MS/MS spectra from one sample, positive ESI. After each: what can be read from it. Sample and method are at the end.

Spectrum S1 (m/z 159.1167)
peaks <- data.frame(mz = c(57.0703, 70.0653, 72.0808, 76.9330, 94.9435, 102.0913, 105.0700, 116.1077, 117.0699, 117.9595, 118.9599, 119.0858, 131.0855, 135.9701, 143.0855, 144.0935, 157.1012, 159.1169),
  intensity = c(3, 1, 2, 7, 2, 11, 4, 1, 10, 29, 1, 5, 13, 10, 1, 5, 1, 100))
Ion formula C12H15+; adduct and structure open. This scan alone may not settle the call. Eluted at 6.7 min.

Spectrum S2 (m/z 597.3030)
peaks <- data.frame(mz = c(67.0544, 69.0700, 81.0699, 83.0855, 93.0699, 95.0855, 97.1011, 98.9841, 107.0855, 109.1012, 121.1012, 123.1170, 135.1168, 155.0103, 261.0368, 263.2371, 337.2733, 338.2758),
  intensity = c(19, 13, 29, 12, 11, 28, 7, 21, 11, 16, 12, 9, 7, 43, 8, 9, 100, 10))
Tentatively the lipid LPI 18:2 (C27H49O12P, [M+H]+). Confidence 0.63. Eluted at 7.1 min.
Annotated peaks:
  67.0544 = C5H7+
  69.0700 = C5H9+
  81.0699 = C6H9+
  83.0855 = C6H11+
  93.0699 = C7H9+
  95.0855 = C7H11+
  97.1011 = C7H13+
  98.9841 = H4O4P+
  107.0855 = C8H11+
  109.1012 = C8H13+
  121.1012 = C9H13+
  123.1170 = C9H15+
  135.1168 = C10H15+
  155.0103 = C3H8O5P+
  261.0368 = C6H14O9P+
  263.2371 = C18H31O+
  337.2733 = C21H37O3+

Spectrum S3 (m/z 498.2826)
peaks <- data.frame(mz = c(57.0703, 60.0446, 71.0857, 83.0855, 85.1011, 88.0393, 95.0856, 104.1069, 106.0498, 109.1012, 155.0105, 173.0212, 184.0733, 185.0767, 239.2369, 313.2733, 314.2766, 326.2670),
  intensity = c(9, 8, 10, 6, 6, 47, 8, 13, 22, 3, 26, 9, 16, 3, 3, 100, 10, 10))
Tentatively the lipid LPS 16:0 (C22H44NO9P, [M+H]+). Confidence 0.60. Eluted at 7.2 min.
Annotated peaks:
  57.0703 = C4H9+
  60.0446 = C2H6NO+
  71.0857 = C5H11+
  83.0855 = C6H11+
  85.1011 = C6H13+
  88.0393 = C3H6NO2+
  95.0856 = C7H11+
  104.1069 = C5H14NO+
  106.0498 = C3H8NO3+
  155.0105 = C3H8O5P+
  173.0212 = C3H10O6P+
  184.0733 = C5H15NO4P+
  313.2733 = C19H37O3+ (loss of C3H8NO6P)

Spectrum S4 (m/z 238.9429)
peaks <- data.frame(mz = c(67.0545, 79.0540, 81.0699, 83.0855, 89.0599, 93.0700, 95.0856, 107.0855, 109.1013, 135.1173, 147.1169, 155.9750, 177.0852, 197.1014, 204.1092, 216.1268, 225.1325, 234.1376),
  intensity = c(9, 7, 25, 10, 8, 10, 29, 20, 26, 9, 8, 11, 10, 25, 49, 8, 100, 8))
Unknown. Eluted at 6.6 min.

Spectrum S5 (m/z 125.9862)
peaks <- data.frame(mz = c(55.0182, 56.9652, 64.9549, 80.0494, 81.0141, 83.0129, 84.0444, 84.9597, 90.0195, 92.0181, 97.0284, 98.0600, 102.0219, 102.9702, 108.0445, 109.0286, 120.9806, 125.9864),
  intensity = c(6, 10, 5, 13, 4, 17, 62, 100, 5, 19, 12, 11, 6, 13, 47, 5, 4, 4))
Likely inorganic or metal-containing ion. This scan alone may not settle the call. Confidence 0.78. Eluted at 6.3 min.

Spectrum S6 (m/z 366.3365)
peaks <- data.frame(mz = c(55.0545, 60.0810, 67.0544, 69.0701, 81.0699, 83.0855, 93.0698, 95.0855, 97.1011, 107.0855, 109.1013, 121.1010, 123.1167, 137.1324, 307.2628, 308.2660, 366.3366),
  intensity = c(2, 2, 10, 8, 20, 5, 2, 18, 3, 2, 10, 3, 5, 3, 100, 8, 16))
Tentatively the lipid FA 18:2 ester of choline (C23H44NO2, [M]+). Confidence 0.65. Eluted at 6.8 min.
Annotated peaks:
  67.0544 = C5H7+
  69.0701 = C5H9+
  81.0699 = C6H9+
  83.0855 = C6H11+
  95.0855 = C7H11+
  109.1013 = C8H13+
  123.1167 = C9H15+
  307.2628 = C20H35O2+ (loss of C3H9N)
  366.3366 = C23H44NO2+ (precursor)

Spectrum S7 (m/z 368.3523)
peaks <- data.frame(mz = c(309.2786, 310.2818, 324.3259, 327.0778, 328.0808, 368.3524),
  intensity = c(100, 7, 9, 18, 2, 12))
C23H46NO2+; most likely C23H46NO2 as [M]+. No structure assigned. Confidence 0.80. Eluted at 7.2 min.
Annotated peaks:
  309.2786 = C20H37O2+ (loss of C3H9N)
  324.3259 = C21H42NO+ (loss of C2H4O)
  368.3524 = C23H46NO2+ (precursor)

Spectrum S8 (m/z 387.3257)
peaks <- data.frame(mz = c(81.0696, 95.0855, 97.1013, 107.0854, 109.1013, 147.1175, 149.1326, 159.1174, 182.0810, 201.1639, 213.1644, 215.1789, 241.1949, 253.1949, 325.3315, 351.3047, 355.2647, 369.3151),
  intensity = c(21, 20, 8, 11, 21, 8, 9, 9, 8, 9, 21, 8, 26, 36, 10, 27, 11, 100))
C26H43O2+; most likely C26H46O4 as [M+H-2H2O]+. No structure assigned. Confidence 0.83. Eluted at 6.6 min.
Possible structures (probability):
  CCC(O)CCC(C)C1CCC2C3C(O)CC4CC(O)CCC4(C)C3CC(O)C12C as [M+H-2H2O]+, p=0.15
  CC(CCC(C)(C)O)C1CCC2C3C(O)CC4CC(O)CCC4(C)C3CC(O)C12C as [M+H-2H2O]+, p=0.15
  C=C(C)CCC(C)C1CCC2C3C(O)CC4CC(O)CCC4(C)C3CC(O)C12C as [M+H-H2O]+, p=0.07
  not listed, p=0.63
Annotated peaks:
  81.0696 = C6H9+
  95.0855 = C7H11+
  97.1013 = C7H13+
  107.0854 = C8H11+
  109.1013 = C8H13+
  147.1175 = C11H15+
  149.1326 = C11H17+
  159.1174 = C12H15+
  201.1639 = C15H21+ (loss of C11H22O2)
  213.1644 = C16H21+ (loss of C10H22O2)
  215.1789 = C16H23+ (loss of C10H20O2)
  241.1949 = C18H25+ (loss of C8H18O2)
  351.3047 = C26H39+ (loss of 2 H2O)
  369.3151 = C26H41O+ (loss of H2O)

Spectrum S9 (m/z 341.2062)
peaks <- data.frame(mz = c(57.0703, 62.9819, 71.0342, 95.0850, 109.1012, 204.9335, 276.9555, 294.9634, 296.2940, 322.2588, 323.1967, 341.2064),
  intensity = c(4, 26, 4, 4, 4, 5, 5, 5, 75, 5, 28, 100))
Losses from the precursor: H2O to 323.1967. Low-mass fragments fit 109.1012 C8H13+, 95.0850 C7H11+, 57.0703 C4H9+. Eluted at 7.0 min.

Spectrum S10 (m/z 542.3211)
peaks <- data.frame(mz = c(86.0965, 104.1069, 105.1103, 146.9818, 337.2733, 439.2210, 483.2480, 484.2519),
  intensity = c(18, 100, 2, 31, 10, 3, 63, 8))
C26H50NNaO7P+; most likely C26H50NO7P as [M+Na]+. No structure assigned. Class: Glycerophospholipids. Confidence 0.97. Eluted at 6.7 min.
Annotated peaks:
  86.0965 = C5H12N+
  104.1069 = C5H14NO+
  146.9818 = C2H5NaO4P+
  337.2733 = C21H37O3+
  483.2480 = C23H41NaO7P+ (loss of C3H9N)

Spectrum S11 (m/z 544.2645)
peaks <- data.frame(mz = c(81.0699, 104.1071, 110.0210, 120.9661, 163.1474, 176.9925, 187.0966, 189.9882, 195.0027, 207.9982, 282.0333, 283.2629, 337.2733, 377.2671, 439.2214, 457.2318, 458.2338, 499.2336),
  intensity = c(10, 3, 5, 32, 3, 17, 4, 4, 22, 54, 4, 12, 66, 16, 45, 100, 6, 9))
Probably LPS 18:2, C24H44NO9P, as [M+Na]+. Confidence 0.89. Eluted at 6.8 min.
Annotated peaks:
  81.0699 = C6H9+
  110.0210 = C3H5NNaO2+
  176.9925 = C3H7NaO5P+
  195.0027 = C3H9NaO6P+
  207.9982 = C3H8NNaO6P+
  283.2629 = C18H35O2+
  337.2733 = C21H37O3+
  377.2671 = C21H38NaO4+ (loss of C3H6NO5P)
  439.2214 = C21H37NaO6P+ (loss of C3H7NO3)
  457.2318 = C21H39NaO7P+ (loss of C3H5NO2)

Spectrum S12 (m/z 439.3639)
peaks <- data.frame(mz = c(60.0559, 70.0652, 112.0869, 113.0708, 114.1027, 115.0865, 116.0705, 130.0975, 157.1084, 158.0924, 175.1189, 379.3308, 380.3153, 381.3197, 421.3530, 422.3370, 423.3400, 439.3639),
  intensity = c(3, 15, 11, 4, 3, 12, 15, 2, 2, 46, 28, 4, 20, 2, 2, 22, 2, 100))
Tentatively the lipid FA 18:1 amide of arginine (C24H46N4O3, [M+H]+). Confidence 0.53. Eluted at 6.4 min.
Annotated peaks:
  70.0652 = C4H8N+
  112.0869 = C5H10N3+
  113.0708 = C5H9N2O+
  114.1027 = C5H12N3+
  115.0865 = C5H11N2O+
  116.0705 = C5H10NO2+
  130.0975 = C5H12N3O+
  157.1084 = C6H13N4O+
  158.0924 = C6H12N3O2+
  175.1189 = C6H15N4O2+
  379.3308 = C23H43N2O2+ (loss of CH4N2O)
  380.3153 = C23H42NO3+ (loss of CH5N3)
  422.3370 = C24H44N3O3+ (loss of NH3)
  439.3639 = C24H47N4O3+ (precursor)

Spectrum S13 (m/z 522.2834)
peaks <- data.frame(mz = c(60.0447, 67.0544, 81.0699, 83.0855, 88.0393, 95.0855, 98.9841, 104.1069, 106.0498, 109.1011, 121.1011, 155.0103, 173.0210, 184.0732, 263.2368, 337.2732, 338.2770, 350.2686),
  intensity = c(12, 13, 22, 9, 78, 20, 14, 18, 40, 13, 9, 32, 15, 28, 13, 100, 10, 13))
Tentatively the lipid LPS 18:2 (C24H44NO9P, [M+H]+). Confidence 0.65. Eluted at 6.8 min.
Annotated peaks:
  60.0447 = C2H6NO+
  67.0544 = C5H7+
  81.0699 = C6H9+
  83.0855 = C6H11+
  88.0393 = C3H6NO2+
  95.0855 = C7H11+
  98.9841 = H4O4P+
  104.1069 = C5H14NO+
  106.0498 = C3H8NO3+
  109.1011 = C8H13+
  121.1011 = C9H13+
  155.0103 = C3H8O5P+
  173.0210 = C3H10O6P+
  184.0732 = C5H15NO4P+
  263.2368 = C18H31O+
  337.2732 = C21H37O3+ (loss of C3H8NO6P)
  350.2686 = C21H36NO3+ (loss of C3H9O6P)

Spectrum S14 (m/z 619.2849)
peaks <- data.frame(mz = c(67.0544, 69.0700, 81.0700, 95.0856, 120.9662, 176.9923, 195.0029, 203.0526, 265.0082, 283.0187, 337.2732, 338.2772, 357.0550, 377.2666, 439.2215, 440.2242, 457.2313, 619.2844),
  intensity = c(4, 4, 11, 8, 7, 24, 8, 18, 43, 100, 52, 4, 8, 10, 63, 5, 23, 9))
Tentatively the lipid LPI 18:2 (C27H49O12P, [M+Na]+). Confidence 0.58. Eluted at 7.1 min.
Annotated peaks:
  67.0544 = C5H7+
  69.0700 = C5H9+
  81.0700 = C6H9+
  95.0856 = C7H11+
  176.9923 = C3H7NaO5P+
  195.0029 = C3H9NaO6P+
  203.0526 = C6H12NaO6+
  265.0082 = C6H11NaO8P+
  283.0187 = C6H13NaO9P+
  337.2732 = C21H37O3+
  357.0550 = C9H19NaO11P+
  377.2666 = C21H38NaO4+
  439.2215 = C21H37NaO6P+ (loss of C6H12O6)
  457.2313 = C21H39NaO7P+ (loss of C6H10O5)
  619.2844 = C27H49NaO12P+ (precursor)

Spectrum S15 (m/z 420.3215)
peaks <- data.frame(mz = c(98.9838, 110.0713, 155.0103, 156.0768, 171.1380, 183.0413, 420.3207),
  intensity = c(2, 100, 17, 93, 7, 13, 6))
Tentatively the lipid FA 18:1 amide of histidine (C24H41N3O3, [M+H]+). Confidence 0.53. Eluted at 6.4 min.
Annotated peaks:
  110.0713 = C5H8N3+
  156.0768 = C6H10N3O2+
  171.1380 = C10H19O2+
  420.3207 = C24H42N3O3+ (precursor)

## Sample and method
Source given for the study: Mammalia
Mass spectrometer: Q Exactive
Run details: extract: 50% methanol; material: in vitro digested food; method: LC-MS/MS, Q Exactive, DDA
Project: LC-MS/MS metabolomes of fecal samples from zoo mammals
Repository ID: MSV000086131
